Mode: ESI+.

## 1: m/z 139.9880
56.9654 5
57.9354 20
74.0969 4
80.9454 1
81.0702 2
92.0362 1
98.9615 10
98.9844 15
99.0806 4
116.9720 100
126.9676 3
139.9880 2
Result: Reads as inorganic or metal-containing ion. Confidence 0.80. RT 461 s.

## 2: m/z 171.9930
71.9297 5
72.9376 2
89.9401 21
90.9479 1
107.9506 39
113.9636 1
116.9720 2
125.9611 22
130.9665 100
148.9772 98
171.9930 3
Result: Reads as inorganic or metal-containing ion. Confidence 0.80. RT 459 s.

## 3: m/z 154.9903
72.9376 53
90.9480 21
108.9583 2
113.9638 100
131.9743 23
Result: Reads as inorganic or metal-containing ion. Confidence 0.80. RT 461 s.

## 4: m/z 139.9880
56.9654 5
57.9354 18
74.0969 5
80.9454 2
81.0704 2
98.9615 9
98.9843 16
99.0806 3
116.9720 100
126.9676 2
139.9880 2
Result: Reads as inorganic or metal-containing ion. Confidence 0.80. RT 456 s.

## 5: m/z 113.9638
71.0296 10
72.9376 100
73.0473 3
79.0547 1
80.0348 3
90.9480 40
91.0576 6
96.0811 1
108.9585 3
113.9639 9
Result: Reads as iron adduct ion (FeC2H4NO+). Confidence 0.97. RT 461 s.

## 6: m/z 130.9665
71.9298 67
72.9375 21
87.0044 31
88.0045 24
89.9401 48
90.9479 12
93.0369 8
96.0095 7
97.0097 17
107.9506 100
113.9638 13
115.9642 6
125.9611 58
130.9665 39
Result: Reads as iron adduct ion (FeC2H5NO2+). Confidence 0.97. RT 457 s.

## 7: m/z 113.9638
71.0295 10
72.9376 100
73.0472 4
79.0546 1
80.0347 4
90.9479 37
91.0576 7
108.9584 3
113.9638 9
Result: Reads as iron adduct ion (FeC2H4NO+). Confidence 0.97. RT 457 s.

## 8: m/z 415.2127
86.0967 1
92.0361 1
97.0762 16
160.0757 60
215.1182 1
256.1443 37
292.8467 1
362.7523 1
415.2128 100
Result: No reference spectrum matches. Tentative formulas, best first: C25H27N4O2+ (89% of fragment height). The first would be C25H26N4O2 as [M+H]+. If C25H27N4O2+: main product ions: 256.1443 C15H18N3O+, 160.0757 C10H10NO+, 97.0762 C5H9N2+. RT 460 s.

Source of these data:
Source: Caenorhabditis elegans
MS platform: Q Exactive HF
Sample: genotype: wild type; material: worm body (endo-metabolome); method: positive mode, MS2 top10; strain: N2 (wild type)
Dataset: Serotonin biosynthesis and metabolism in C. elegans
